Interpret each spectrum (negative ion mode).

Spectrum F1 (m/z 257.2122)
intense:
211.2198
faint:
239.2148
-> Ion formula probably C15H29O3-. Some main peaks are unassigned, so the spectrum may be mixed. tR 96.0 min. Energy setting: 35.

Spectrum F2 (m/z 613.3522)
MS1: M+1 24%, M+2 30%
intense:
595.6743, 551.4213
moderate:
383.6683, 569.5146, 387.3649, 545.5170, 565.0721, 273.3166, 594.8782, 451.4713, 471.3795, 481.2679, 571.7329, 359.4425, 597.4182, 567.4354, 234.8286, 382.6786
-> Ion formula probably C33H54ClO8-. Another ion of the same compound would help confirm this. Some main peaks are unassigned, so the spectrum may be mixed. tR 104.4 min. Energy setting: 35.

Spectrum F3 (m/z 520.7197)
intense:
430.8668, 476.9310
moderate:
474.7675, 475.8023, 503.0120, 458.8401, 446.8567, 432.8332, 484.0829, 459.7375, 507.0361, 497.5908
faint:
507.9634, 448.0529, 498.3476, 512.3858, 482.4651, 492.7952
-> Likely inorganic or metal-containing ion. Estimated probability 0.65. The spectrum may be mixed. tR 105.5 min. Energy setting: 35.

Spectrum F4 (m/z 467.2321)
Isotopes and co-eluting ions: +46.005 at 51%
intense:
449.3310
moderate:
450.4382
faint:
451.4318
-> Ion formula probably C21H39O9S-. Some main peaks are unassigned, so the spectrum may be mixed. tR 97.7 min. Energy setting: 35.

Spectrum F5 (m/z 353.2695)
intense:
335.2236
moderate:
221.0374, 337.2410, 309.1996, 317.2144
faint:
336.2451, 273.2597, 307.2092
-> Ion formula probably C21H37O4-. This scan alone may not settle the call. Some main peaks are unassigned, so the spectrum may be mixed. tR 93.4 min. Energy setting: 35.

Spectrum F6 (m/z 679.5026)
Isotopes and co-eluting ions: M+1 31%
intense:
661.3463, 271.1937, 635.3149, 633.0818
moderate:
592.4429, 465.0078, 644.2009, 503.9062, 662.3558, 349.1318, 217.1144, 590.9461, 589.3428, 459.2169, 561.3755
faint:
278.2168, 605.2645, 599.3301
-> Ion formula probably C35H72N2O8P-. Some main peaks are unassigned, so the spectrum may be mixed. tR 97.5 min. Energy setting: 35.

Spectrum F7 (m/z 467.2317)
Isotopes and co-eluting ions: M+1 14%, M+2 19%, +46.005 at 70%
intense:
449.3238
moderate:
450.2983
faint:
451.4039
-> Ion formula probably C21H39O9S-. Some main peaks are unassigned, so the spectrum may be mixed. tR 99.8 min. Energy setting: 35.

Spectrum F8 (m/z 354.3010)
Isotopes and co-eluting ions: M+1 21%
intense:
116.0360 [C4H6NO3-]
moderate:
310.3797
faint:
336.4010, 337.3834, 339.2705
-> Ion formula probably C21H40NO3-. Estimated probability 0.70. tR 103.3 min. Energy setting: 35.

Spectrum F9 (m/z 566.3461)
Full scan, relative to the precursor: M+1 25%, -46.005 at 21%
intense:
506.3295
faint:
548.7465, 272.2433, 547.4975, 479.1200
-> Candidate ion formulas, none certain: C34H48NO6- 0.08. tR 95.6 min. Energy setting: 35.

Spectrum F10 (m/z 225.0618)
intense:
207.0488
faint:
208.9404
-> Ion formula probably C7H13O8-. The spectrum may be mixed. tR 99.1 min. Energy setting: 35.

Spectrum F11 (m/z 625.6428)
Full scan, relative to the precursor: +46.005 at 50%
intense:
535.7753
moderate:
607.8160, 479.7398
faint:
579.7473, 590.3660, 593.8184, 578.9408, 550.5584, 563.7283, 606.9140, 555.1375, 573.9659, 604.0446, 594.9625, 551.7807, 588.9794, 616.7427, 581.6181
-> Likely inorganic or metal-containing ion. Estimated probability 0.65. tR 105.7 min. Energy setting: 35.

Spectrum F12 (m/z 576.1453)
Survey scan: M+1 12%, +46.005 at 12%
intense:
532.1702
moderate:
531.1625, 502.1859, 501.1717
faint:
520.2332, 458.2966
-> Candidate ion formulas, none certain: C38H23FNO2S- 0.09. tR 105.2 min. Energy setting: 35.

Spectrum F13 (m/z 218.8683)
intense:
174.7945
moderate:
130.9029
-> Likely inorganic or metal-containing ion. Estimated probability 0.65. tR 105.6 min. Energy setting: 35.

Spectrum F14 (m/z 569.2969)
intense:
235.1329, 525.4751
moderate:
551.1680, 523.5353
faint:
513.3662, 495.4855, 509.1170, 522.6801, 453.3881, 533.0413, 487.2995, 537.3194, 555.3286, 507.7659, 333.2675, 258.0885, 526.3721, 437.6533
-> Ion formula probably C29H45O11-. Some main peaks are unassigned, so the spectrum may be mixed. tR 95.8 min. Energy setting: 35.

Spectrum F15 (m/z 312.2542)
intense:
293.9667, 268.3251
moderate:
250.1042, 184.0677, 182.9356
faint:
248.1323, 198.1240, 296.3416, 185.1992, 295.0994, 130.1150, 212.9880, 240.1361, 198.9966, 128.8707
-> Ion formula probably C18H34NO3-. Some main peaks are unassigned, so the spectrum may be mixed. tR 99.8 min. Energy setting: 35.

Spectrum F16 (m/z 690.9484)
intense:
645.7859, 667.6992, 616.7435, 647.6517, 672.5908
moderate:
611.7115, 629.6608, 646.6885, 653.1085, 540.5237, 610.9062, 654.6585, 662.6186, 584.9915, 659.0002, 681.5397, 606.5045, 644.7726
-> Likely inorganic or metal-containing ion. Estimated probability 0.65. The spectrum may be mixed. tR 105.6 min. Energy setting: 35.

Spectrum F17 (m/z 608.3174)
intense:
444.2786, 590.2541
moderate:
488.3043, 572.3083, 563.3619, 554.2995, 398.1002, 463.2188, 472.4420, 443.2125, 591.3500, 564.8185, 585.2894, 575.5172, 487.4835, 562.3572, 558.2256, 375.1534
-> Ion formula probably C26H52NNaO11P-. Another ion of the same compound would help confirm this. Some main peaks are unassigned, so the spectrum may be mixed. tR 93.8 min. Energy setting: 35.

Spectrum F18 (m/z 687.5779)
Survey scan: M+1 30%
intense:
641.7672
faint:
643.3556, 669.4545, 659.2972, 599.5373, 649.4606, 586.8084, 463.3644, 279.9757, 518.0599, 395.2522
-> Ion formula probably C40H79O8-. Some main peaks are unassigned, so the spectrum may be mixed. tR 100.7 min. Energy setting: 35.

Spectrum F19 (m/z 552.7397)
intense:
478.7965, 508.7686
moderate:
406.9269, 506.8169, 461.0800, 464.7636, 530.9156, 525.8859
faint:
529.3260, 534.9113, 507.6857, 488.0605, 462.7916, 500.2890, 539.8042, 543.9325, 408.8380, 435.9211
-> Likely inorganic or metal-containing ion. Estimated probability 0.65. tR 105.4 min. Energy setting: 35.

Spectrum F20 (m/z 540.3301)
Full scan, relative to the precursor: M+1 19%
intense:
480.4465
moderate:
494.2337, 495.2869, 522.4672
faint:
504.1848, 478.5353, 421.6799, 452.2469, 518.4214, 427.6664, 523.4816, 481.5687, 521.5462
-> Ion formula probably C25H51NO9P-. Some main peaks are unassigned, so the spectrum may be mixed. tR 97.0 min. Energy setting: 35.

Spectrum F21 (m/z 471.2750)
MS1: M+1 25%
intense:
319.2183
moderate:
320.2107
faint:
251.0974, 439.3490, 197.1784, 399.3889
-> Ion formula probably C28H39O6-. This scan alone may not settle the call. Some main peaks are unassigned, so the spectrum may be mixed. tR 99.0 min. Energy setting: 35.

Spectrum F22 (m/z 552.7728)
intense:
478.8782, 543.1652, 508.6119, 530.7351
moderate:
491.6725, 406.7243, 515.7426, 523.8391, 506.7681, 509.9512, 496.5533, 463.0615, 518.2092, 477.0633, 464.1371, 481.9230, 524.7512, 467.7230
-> Likely inorganic or metal-containing ion. Estimated probability 0.65. The spectrum may be mixed. tR 105.5 min. Energy setting: 35.

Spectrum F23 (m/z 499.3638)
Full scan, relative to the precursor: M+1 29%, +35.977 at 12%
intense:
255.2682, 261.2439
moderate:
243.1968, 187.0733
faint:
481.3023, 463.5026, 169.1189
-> Ion formula probably C28H51O7-. tR 105.0 min. Energy setting: 35.

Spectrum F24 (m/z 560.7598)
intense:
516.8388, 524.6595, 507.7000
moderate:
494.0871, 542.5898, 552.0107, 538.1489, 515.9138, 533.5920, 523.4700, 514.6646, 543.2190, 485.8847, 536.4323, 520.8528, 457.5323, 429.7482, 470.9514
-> Likely inorganic or metal-containing ion. Estimated probability 0.65. The spectrum may be mixed. tR 105.7 min. Energy setting: 35.

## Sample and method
Listed for the study as a whole: Petroselinum crispum, blank sample
Mass spectrometer: LTQ-FT (Thermo Fisher Scientific)
Sample: tissue: root; treatment: cultivation shelf grown; organism: Petroselinum crispum; cultivar: Paramount
Data set: LC-MS analysis of parsley
